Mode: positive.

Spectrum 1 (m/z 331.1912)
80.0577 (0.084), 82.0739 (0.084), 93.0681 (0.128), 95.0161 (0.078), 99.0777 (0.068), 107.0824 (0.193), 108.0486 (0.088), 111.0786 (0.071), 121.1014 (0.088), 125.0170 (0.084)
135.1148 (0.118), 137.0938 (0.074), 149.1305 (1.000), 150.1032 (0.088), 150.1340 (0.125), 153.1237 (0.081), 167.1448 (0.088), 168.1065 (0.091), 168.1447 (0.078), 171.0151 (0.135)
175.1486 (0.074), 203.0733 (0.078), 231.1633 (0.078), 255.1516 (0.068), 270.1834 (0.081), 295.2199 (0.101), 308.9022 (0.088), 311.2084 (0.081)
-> C20H27O4+; most likely C20H26O4 as [M+H]+. No structure assigned. Much of the strong signal is not assigned to this ion. Retention 316 s.

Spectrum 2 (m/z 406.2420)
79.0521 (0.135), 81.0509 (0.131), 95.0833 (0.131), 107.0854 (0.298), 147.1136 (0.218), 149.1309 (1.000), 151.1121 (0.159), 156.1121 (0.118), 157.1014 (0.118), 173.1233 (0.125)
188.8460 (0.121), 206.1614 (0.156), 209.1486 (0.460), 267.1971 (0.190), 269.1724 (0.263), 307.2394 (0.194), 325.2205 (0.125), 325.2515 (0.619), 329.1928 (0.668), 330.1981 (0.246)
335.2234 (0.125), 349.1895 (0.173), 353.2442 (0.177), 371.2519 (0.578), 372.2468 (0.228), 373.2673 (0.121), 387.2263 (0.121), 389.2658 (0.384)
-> Tentative composition C19H36NO8+. A better scan would help confirm this. Much of the strong signal is not assigned to this ion. Retention 314 s.

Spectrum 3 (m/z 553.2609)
107.0843 (0.038) [C8H11+], 115.0505 (0.044), 117.0673 (0.043), 119.0838 (0.068), 131.0841 (0.171), 145.0998 (0.092) [C11H13+], 171.1334 (0.058), 173.1317 (0.335) [C13H17+], 174.1348 (0.103), 191.1447 (0.041)
221.1372 (0.041) [C10H21O5+], 231.1713 (0.062) [C14H24NaO+], 232.1764 (0.070), 233.1524 (0.172) [C15H21O2+], 293.1778 (0.038), 313.1745 (0.035), 373.1971 (0.104) [C20H30NaO5+], 433.2128 (0.135), 434.2203 (0.056), 435.1979 (0.037)
473.2369 (0.134), 474.2473 (0.038) [C23H38O10+•], 493.2417 (0.320), 494.2385 (0.085), 495.2132 (0.075), 550.3068 (0.038), 551.2521 (0.061), 553.2620 (1.000) [precursor]
-> C26H42NaO11+; most likely C26H42O11 as [M+Na]+. No structure assigned. Estimated probability 0.80. Retention 313 s.

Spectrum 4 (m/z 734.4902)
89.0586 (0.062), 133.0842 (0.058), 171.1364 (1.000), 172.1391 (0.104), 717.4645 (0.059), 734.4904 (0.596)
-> Tentative composition C34H72NO15+. This ion alone may not settle the call. Retention 307 s.

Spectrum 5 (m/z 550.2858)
89.0586 (0.125) [C4H9O2+], 95.0816 (0.069), 117.0692 (0.097) [C9H9+], 129.0686 (0.113) [C10H9+], 131.0846 (0.351) [C10H11+], 145.0976 (0.188), 157.1003 (0.118) [C12H13+], 171.1179 (0.082), 173.1311 (1.000) [C13H17+], 174.1402 (0.118) [C13H18+•]
213.1628 (0.226) [C16H21+], 231.1727 (0.456) [C16H23O+], 232.1795 (0.166), 233.1499 (0.427), 291.1963 (0.152) [C18H27O3+], 313.1801 (0.134), 373.1997 (0.115) [C22H29O5+], 411.2268 (0.212) [C21H33NO7+•], 413.2178 (0.115) [C21H33O8+], 433.2198 (0.250) [C24H33O7+]
471.2569 (0.238) [C24H39O9+ (loss of CH5NO3)], 473.2396 (0.458) [C23H37O10+ (loss of C2H7NO2)], 474.2346 (0.082) [C22H36NO10+ (loss of C3H8O2)], 493.2415 (0.319), 494.2449 (0.106), 547.3489 (0.376), 548.3107 (0.121), 548.3442 (0.106)
-> Tentative composition C25H44NO12+. A better scan would help confirm this. Estimated probability 0.80. Retention 312 s.

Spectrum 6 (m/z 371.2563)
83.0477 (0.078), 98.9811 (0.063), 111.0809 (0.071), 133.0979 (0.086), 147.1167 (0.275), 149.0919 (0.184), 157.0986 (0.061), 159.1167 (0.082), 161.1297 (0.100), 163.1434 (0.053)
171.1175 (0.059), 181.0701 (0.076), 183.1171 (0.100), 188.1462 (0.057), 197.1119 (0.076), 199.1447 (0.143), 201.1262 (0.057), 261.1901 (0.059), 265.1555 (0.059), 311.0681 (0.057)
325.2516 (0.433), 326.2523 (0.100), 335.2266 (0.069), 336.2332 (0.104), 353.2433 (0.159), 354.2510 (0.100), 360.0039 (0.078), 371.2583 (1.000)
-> The ion is C24H35O3+. A better scan would help confirm this. Retention 314 s.

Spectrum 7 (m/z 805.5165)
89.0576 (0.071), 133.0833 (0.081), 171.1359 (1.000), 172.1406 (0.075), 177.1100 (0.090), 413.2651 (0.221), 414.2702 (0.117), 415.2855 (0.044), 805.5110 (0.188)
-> Tentative composition C38H77O17+. A better scan would help confirm this. Much of the strong signal is not assigned to this ion. Retention 309 s.

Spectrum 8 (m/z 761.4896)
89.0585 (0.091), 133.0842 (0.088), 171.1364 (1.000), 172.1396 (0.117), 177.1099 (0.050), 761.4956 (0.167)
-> Tentative composition C36H73O16+. A better scan would help confirm this. Retention 308 s.

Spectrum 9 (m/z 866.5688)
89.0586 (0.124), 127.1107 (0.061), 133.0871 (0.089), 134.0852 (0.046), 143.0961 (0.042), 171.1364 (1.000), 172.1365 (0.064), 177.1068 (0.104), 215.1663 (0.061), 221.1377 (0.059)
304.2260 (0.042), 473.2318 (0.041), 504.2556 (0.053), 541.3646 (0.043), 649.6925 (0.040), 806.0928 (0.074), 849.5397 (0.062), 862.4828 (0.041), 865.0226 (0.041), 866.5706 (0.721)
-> Tentative composition C40H84NO18+. A better scan would help confirm this. Retention 310 s.

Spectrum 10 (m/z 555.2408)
89.0601 (0.022) [C4H9O2+], 117.0678 (0.045), 128.0604 (0.021), 131.0845 (0.037) [C10H11+], 132.0910 (0.028), 145.0994 (0.071), 157.0988 (0.027), 171.1133 (0.020), 171.1390 (0.070), 173.1300 (0.218)
174.1357 (0.051), 195.1169 (0.021) [C15H15+], 215.1245 (0.024) [C9H20NaO4+], 233.1528 (0.038) [C15H21O2+], 350.2319 (0.020), 375.1768 (0.061) [C19H28NaO6+], 433.2199 (0.035), 435.1939 (0.081), 436.2043 (0.031), 493.2411 (0.063) [C24H38NaO9+ (loss of CH2O3)]
494.2413 (0.034), 495.2218 (0.168), 496.2249 (0.043), 520.3377 (0.021), 548.3336 (0.021), 552.2793 (0.041), 553.2590 (0.319), 555.2414 (1.000) [precursor]
-> Tentative composition C25H40NaO12+. This ion alone may not settle the call. Estimated probability 0.72. Retention 310 s.

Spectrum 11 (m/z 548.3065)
89.0560 (0.145), 117.0702 (0.191) [C9H9+], 131.0836 (0.386), 132.0898 (0.176), 133.0793 (0.188), 133.0974 (0.238), 143.0860 (0.157) [C11H11+], 145.0999 (0.173) [C11H13+], 149.0900 (0.148), 157.0996 (0.154)
171.1180 (0.194), 171.1366 (0.247) [C10H19O2+], 173.1312 (1.000) [C13H17+], 187.1476 (0.139) [C14H19+], 213.1643 (0.219) [C16H21+], 231.1750 (0.648) [C16H23O+], 233.1535 (0.414) [C15H21O2+], 249.1835 (0.167) [C16H25O2+], 291.1910 (0.293), 349.1827 (0.157) [C16H29O8+]
351.2155 (0.423) [C20H31O5+], 352.2286 (0.145) [C23H30NO2+], 411.2426 (0.309), 442.2157 (0.148), 471.2573 (0.805) [C24H39O9+ (loss of C2H7NO2)], 473.2413 (0.611), 545.3311 (0.287), 546.3437 (0.170)
-> Tentative composition C26H46NO11+. This ion alone may not settle the call. Estimated probability 0.81. Retention 313 s.

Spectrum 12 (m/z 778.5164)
89.0573 (0.051), 133.0848 (0.068), 171.1369 (0.751) [C10H19O2+], 172.1410 (0.057), 177.1112 (0.039), 761.4900 (0.081) [C36H73O16+ (loss of NH3)], 778.5171 (1.000) [precursor]
-> [M+NH4]+ of C36H72O16, probably CCCCCCCC(=O)OCCOCCOCCOCCOCCOCCOCCOCCOCCOCCOCCOCCOCCOCCO. Likely class: Fatty Acyls. Estimated probability 0.72. Retention 309 s.
Ranked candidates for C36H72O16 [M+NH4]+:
0.72 CCCCCCCC(=O)OCCOCCOCCOCCOCCOCCOCCOCCOCCOCCOCCOCCOCCOCCO
0.04 CCCCC(CC)C(=O)OCCOCCOCCOCCOCCOCCOCCOCCOCCOCCOCCOCCOCCOCCO
0.24 none of these

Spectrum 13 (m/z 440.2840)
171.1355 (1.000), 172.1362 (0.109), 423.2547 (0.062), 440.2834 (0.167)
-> Tentative composition C20H42NO9+. A better scan would help confirm this. Much of the strong signal is not assigned to this ion. Retention 303 s.

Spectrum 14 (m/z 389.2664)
91.0553 (0.041), 133.0986 (0.072), 145.0999 (0.052) [C11H13+], 147.1156 (0.078) [C11H15+], 149.0946 (0.043), 149.1307 (0.243), 165.1271 (0.044) [C11H17O+], 189.1617 (0.082), 197.1308 (0.063) [C15H17+], 209.1551 (0.062)
213.1600 (0.096), 231.1685 (0.041), 269.1726 (0.116) [C15H25O4+], 307.2379 (0.050), 325.2495 (0.335), 335.2340 (0.042), 353.2460 (0.211) [C24H33O2+ (loss of 2 H2O)], 371.2570 (1.000) [C24H35O3+ (loss of H2O)], 372.2580 (0.226), 389.2661 (0.069) [precursor]
-> The ion is C24H37O4+. Likely class: Steroids and steroid derivatives. A better scan would help confirm this. Estimated probability 0.97. Retention 315 s.

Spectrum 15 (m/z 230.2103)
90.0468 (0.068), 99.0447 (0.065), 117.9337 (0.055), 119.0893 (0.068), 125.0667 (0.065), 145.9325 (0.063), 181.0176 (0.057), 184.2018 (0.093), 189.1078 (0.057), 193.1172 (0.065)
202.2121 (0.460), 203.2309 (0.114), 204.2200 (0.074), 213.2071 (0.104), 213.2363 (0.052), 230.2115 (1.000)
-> The ion is C13H28NO2+. A better scan would help confirm this. Retention 315 s.

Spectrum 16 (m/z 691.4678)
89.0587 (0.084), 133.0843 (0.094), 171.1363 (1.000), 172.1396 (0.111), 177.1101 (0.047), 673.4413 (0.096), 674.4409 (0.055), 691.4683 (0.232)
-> Tentative composition C32H68NO14+. The selected precursor is its M+1 isotope peak. Retention 307 s.

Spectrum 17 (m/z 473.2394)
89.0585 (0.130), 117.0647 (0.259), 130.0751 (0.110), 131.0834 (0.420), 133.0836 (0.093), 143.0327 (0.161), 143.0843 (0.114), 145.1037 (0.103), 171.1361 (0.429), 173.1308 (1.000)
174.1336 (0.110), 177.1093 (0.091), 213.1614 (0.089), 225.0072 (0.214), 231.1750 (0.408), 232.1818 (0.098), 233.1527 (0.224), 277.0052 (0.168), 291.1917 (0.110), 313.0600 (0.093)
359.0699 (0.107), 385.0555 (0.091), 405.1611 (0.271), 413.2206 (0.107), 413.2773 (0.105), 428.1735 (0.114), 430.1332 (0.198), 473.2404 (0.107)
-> Tentative composition C23H37O10+. A better scan would help confirm this. Much of the strong signal is not assigned to this ion. Retention 312 s.

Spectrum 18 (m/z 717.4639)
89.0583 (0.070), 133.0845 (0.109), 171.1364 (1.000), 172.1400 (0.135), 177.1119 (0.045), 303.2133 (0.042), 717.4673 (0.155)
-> Tentative composition C34H69O15+. A better scan would help confirm this. Retention 307 s.

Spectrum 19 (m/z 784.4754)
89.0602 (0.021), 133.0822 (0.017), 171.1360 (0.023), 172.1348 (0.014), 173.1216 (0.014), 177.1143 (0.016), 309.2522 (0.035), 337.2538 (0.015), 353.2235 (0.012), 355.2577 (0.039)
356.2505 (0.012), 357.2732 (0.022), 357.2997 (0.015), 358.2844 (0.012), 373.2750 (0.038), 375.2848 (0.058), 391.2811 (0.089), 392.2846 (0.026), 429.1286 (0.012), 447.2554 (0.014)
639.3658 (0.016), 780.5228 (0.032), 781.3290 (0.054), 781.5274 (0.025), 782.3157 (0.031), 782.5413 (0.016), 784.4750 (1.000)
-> Tentative composition C36H72NaO16+. The selected precursor is its M+1 isotope peak. Retention 309 s.

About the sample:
Organism or sample type: Homo sapiens
MS platform: maXis
Study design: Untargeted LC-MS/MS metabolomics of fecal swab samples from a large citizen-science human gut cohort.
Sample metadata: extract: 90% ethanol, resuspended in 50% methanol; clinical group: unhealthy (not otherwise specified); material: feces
Title: AmericanGut3K dataset
MassIVE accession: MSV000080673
